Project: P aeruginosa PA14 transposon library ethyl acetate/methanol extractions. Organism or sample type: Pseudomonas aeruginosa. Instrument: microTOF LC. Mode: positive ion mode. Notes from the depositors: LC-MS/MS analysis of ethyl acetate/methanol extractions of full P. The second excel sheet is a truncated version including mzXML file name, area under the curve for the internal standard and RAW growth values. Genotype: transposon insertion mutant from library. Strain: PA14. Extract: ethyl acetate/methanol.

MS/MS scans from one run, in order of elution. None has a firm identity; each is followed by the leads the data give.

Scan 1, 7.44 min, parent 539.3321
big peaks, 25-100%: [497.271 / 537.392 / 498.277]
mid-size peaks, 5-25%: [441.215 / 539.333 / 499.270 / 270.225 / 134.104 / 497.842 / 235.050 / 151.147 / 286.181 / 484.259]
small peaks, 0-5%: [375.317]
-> Best ion formula, uncertain: C31H49NaO4P+. Another ion of the same compound would help confirm this. Some main peaks are unassigned, so the spectrum may be mixed.

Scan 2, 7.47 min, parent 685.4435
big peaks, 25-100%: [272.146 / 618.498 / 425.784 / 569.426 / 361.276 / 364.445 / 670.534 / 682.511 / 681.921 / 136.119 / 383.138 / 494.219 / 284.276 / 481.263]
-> Ion formula C42H63NaO4P+; adduct and structure open. Another ion of the same compound would help confirm this.

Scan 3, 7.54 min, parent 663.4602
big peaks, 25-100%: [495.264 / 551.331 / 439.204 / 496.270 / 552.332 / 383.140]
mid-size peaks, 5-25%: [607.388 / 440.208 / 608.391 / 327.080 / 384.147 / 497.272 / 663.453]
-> [M+H]+ of C42H63O4P, probably Tris(2,4-di-tert-butylphenyl)phosphate, CC(C)(C)c1ccc(OP(=O)(Oc2ccc(C(C)(C)C)cc2C(C)(C)C)Oc2ccc(C(C)(C)C)cc2C(C)(C)C)c(C(C)(C)C)c1. Estimated probability 0.84.
Structure candidates for C42H63O4P [M+H]+, most likely first: Tris(2,4-di-tert-butylphenyl)phosphate, CC(C)(C)c1ccc(OP(=O)(Oc2ccc(C(C)(C)C)cc2C(C)(C)C)Oc2ccc(C(C)(C)C)cc2C(C)(C)C)c(C(C)(C)C)c1 (84%); something else (16%)
Peaks: 383.140 C22H24O4P+; 439.204 C26H32O4P+; 495.264 C30H40O4P+ loss of C12H24; 551.331 C34H48O4P+ loss of C8H16; 607.388 C38H56O4P+ loss of C4H8; 663.453 precursor

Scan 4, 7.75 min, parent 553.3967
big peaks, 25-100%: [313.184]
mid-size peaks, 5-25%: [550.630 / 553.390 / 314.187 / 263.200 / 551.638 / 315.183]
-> [M+Na]+ of C30H58O5S; probably CCCCCCCCCCCCOC(=O)CCSCCC(=O)OCCCCCCC(O)CCCCC or a near isomer. Another ion of the same compound would help confirm this. Estimated probability 0.76.

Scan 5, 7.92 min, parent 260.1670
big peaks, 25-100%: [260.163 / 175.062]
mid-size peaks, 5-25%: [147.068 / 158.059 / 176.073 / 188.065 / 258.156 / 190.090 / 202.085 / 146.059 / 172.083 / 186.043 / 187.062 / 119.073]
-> C16H22NO2+; most likely C16H21NO2 as [M+H]+. No structure assigned. Estimated probability 0.82.
Structure candidates for C16H21NO2 [M+H]+, most likely first: 2-heptyl-3-hydroxy-4(1H)-Quinolone, CCCCCCCc1nc2ccccc2c(O)c1O (44%); something else (56%)
Peaks: 146.059 C9H8NO+ loss of C7H14O; 158.059 C10H8NO+ loss of C6H14O; 202.085 C12H12NO2+ loss of C4H10; 260.163 precursor

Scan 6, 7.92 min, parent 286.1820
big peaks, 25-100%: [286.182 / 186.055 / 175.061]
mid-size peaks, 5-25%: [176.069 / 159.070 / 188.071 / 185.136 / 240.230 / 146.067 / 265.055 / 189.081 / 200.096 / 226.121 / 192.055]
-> C18H24NO2+; most likely C18H23NO2 as [M+H]+. No structure assigned. A better scan would help confirm this. Estimated probability 0.88.
Structure candidates for C18H23NO2 [M+H]+, most likely first: 1-hydroxy-2-(non-1-en-1-yl)quinolin-4-one, CCCCCCCC=Cc1cc(=O)c2ccccc2n1O (30%); CCCCCCCC=Cc1[nH]c2ccccc2c(=O)c1O (in silico) (6%); something else (64%)
Peaks: 176.069 C10H10NO2+ loss of C8H14; 186.055 C11H8NO2+ loss of C7H16; 188.071 C11H10NO2+ loss of C7H14; 226.121 C15H16NO+ loss of C3H8O; 286.182 precursor

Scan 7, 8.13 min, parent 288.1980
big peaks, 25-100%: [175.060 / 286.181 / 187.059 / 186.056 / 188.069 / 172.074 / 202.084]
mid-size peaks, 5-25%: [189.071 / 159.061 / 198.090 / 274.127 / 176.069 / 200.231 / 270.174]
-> Reads as calcium adduct ion (CaC17H30N+). Estimated probability 0.56.

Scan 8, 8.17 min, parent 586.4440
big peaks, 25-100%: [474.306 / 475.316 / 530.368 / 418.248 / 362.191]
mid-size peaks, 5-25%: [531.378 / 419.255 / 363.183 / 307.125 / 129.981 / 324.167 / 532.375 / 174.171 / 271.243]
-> C36H61NO3P+; most likely C36H60NO3P as [M+H]+. No structure assigned. Estimated probability 0.79.
Structure candidates for C36H60NO3P [M+H]+, most likely first: CCCCN(CCCC)P(=O)(Oc1ccc(C(C)(C)C)cc1C(C)(C)C)Oc1ccc(C(C)(C)C)cc1C(C)(C)C (in silico) (11%); CC(C)(C)c1cc(C(C)(C)C)c(OP(N)(=O)Oc2c(C(C)(C)C)cc(C(C)(C)C)cc2C(C)(C)C)c(C(C)(C)C)c1 (in silico) (3%); something else (86%)
Peaks: 271.243 C20H31+; 362.191 C20H29NO3P+; 418.248 C24H37NO3P+ loss of C12H24

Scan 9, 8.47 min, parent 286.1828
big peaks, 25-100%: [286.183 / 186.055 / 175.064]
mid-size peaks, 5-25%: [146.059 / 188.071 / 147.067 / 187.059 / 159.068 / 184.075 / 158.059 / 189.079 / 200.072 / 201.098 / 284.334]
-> C18H24NO2+; most likely C18H23NO2 as [M+H]+. No structure assigned. Estimated probability 0.74.
Structure candidates for C18H23NO2 [M+H]+, most likely first: 1-hydroxy-2-(non-1-en-1-yl)quinolin-4-one, CCCCCCCC=Cc1cc(=O)c2ccccc2n1O (19%); 1-hydroxy-2-[(E)-non-2-enyl]quinolin-4-one, CCCCCCC=CCc1cc(=O)c2ccccc2n1O (4%); something else (77%)
Peaks: 146.059 C9H8NO+ loss of C9H16O; 158.059 C10H8NO+ loss of C8H16O; 184.075 C12H10NO+ loss of C6H14O; 186.055 C11H8NO2+ loss of C7H16; 188.071 C11H10NO2+ loss of C7H14; 200.072 C12H10NO2+ loss of C6H14; 286.183 precursor
